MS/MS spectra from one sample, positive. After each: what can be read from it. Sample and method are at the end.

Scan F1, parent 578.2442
+++ (>30%): 189.0756 [C8H13O5+] 129.0548 [C6H9O3+] 111.0443 [C6H7O2+] 83.0498 [C5H7O+] 69.0343 [C4H5O+] | ++ (5-30%): 357.1179 [C16H21O9+] 277.1062 261.1122 [C15H17O4+] 259.0963 [C15H15O4+] 205.0703 [C8H13O6+] 187.0598 [C8H11O5+] 179.0705 [C10H11O3+] 171.0653 [C8H11O4+] 169.0497 [C8H9O4+] 151.0757 [C9H11O2+] 127.0389 [C6H7O3+] 109.0287 [C6H5O2+] 97.0290 [C5H5O2+] 85.0290 [C4H5O2+] 81.0343 [C5H5O+] 71.0498 [C4H7O+] 55.0551 [C4H7+]
-> Best ion formula, uncertain: C25H40NO14+. CE 27.5.

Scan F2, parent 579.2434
+++ (>30%): 245.1171 [C15H17O3+] | ++ (5-30%): 331.1902 [C20H27O4+] 271.1327 [C17H19O3+] 269.1170 [C17H17O3+] 203.0702 [C12H11O3+] 127.0391 [C6H7O3+] 85.0290 [C4H5O2+] | + (<5%): 493.1713 313.1798 229.1218 229.0862 [C14H13O3+] 227.1067 217.1221 [C14H17O2+] 175.0752 [C11H11O2+] 159.0289 145.0494 109.0288 [C6H5O2+] 99.0809 97.0288 87.0083 [C3H3O3+] 81.0341 [C5H5O+] 69.0343 [C4H5O+]
-> Likely formula C29H38O12 ([M+H]+, ion C29H39O12+). CE 27.5.

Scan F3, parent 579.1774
+++ (>30%): 301.0832 [C18H14NaO3+] | + (<5%): 302.0859
-> Best ion formula, uncertain: C36H28NaO6+. CE 27.5.

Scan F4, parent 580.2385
+++ (>30%): 323.1274 [C20H19O4+] 291.1011 [C19H15O3+] | ++ (5-30%): 485.1766 341.1379 [C20H21O5+] 293.0806 [C18H13O4+] 276.0779 263.1059 248.0832 [C17H12O2+•] 231.0804 [C17H11O+] 203.0853 [C16H11+] 163.0388 [C9H7O3+] 137.0595 [C8H9O2+] 103.0394 [C4H7O3+] 85.0291 [C4H5O2+] 60.0452 | + (<5%): 332.2794 308.1046 292.1071 277.0854 [C18H13O3+] 265.0862 [C17H13O3+] 259.0747 [C18H11O2+] 220.0880
-> Best ion formula, uncertain: C28H38NO12+. CE 27.5.

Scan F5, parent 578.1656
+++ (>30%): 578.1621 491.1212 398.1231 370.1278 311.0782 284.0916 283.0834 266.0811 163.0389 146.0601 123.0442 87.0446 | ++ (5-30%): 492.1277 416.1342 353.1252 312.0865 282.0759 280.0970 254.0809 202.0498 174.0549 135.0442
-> Candidate ion formulas, none certain: C30H28NO11+ 0.82. Under C30H28NO11+: assigned ions: 416.1342 C21H22NO8+, 398.1231 C21H20NO7+, 370.1278 C20H20NO6+, 312.0865 C17H14NO5+, 284.0916 C16H14NO4+, 282.0759 C16H12NO4+, 280.0970 C17H14NO3+, 266.0811 C16H12NO3+, 254.0809 C15H12NO3+, 202.0498 C11H8NO3+, 174.0549 C10H8NO2+, 163.0389 C9H7O3+, 146.0601 C9H8NO+, 135.0442 C8H7O2+, 123.0442 C7H7O2+, 87.0446 C4H7O2+. CE 27.5.

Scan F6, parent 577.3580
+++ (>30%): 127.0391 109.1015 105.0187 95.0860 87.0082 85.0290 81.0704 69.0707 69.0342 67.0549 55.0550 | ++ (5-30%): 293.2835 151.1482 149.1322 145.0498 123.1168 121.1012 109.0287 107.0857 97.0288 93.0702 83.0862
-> Candidate ion formulas, none certain: C29H53O11+ 0.66. The first would be C29H52O11 as [M+H]+. Under C29H53O11+: assigned ions: 293.2835 C20H37O+, 151.1482 C11H19+, 149.1322 C11H17+, 145.0498 C6H9O4+, 127.0391 C6H7O3+, 123.1168 C9H15+, 121.1012 C9H13+, 109.1015 C8H13+, 109.0287 C6H5O2+, 107.0857 C8H11+, 105.0187 C3H5O4+, 97.0288 C5H5O2+, 95.0860 C7H11+, 93.0702 C7H9+, 87.0082 C3H3O3+, 85.0290 C4H5O2+, 83.0862 C6H11+, 81.0704 C6H9+, 69.0707 C5H9+, 69.0342 C4H5O+, 67.0549 C5H7+, 55.0550 C4H7+. CE 27.5.

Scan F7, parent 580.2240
+++ (>30%): 127.0390 [C6H7O3+] 109.0287 [C6H5O2+] 105.0186 [C3H5O4+] 97.0289 [C5H5O2+] 87.0082 [C3H3O3+] 85.0290 [C4H5O2+] 81.0341 [C5H5O+] 69.0342 [C4H5O+] | ++ (5-30%): 291.1223 [C16H19O5+] 273.1118 [C16H17O4+] 273.0611 [C11H13O8+] 241.0700 231.0497 [C9H11O7+] 225.1115 [C12H17O4+] 207.1014 [C12H15O3+] 189.0393 [C7H9O6+] 167.0704 [C9H11O3+] 151.0754 [C9H11O2+] 137.0595 [C8H9O2+] 103.0392 [C4H7O3+] 73.0291 [C3H5O2+] 57.0343 [C3H5O+]
-> Best ion formula, uncertain: C24H38NO15+. CE 27.5.
Possible structures for C24H34O15 [M+NH4]+ (probability): O=C(O)CC(=O)OCC1OC(OC2=C(C3CCC(O)C(O)C3)OC3CC(O)CC(O)C3C2=O)C(O)C(O)C1O 0.14; something else 0.86

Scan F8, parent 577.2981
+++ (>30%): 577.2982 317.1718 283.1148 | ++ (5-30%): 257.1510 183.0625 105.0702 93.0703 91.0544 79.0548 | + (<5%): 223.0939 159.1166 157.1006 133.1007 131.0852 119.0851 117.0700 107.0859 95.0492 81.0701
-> By mass alone: 105.0702 C8H9+, 93.0703 C7H9+, 91.0544 C7H7+, 79.0548 C6H7+. Candidate ion formulas, none certain: C29H46NaO10+ 0.39. CE 27.5.
